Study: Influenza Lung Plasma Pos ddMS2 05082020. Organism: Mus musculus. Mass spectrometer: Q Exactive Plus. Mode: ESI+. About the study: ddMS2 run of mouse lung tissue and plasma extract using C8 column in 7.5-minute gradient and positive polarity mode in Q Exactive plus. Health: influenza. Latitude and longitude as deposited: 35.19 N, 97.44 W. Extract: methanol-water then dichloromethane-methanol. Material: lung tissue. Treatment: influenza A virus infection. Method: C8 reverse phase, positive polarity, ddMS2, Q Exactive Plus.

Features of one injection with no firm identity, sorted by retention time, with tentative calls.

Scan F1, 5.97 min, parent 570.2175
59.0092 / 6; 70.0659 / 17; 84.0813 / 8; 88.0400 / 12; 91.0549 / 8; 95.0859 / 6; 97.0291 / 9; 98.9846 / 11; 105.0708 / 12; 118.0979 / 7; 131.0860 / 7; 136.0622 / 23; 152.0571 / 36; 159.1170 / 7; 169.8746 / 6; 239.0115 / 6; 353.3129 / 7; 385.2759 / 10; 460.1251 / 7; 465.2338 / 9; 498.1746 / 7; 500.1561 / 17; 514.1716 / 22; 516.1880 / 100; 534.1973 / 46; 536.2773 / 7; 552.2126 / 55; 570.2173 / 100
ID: Mass differences fit 3 H2O to 516.1880. Fragments with one fitting formula: 159.1170 C12H15+, 131.0860 C10H11+, 118.0979 C4H12N3O+, 105.0708 C8H9+, 97.0291 C5H5O2+, 95.0859 C7H11+, 91.0549 C7H7+, 88.0400 C3H6NO2+, 84.0813 C5H10N+, 70.0659 C4H8N+.

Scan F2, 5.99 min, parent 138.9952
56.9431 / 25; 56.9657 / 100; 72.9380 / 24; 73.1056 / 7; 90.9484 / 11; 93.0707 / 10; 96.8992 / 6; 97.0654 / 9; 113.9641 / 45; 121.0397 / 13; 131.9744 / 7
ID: Likely inorganic or metal-containing ion.

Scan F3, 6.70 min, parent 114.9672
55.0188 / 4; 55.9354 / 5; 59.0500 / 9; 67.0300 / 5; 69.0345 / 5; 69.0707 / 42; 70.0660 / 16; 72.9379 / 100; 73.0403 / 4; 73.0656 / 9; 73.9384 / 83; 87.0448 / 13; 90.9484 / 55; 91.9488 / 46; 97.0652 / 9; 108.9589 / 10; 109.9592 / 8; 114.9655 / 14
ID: Unassigned.
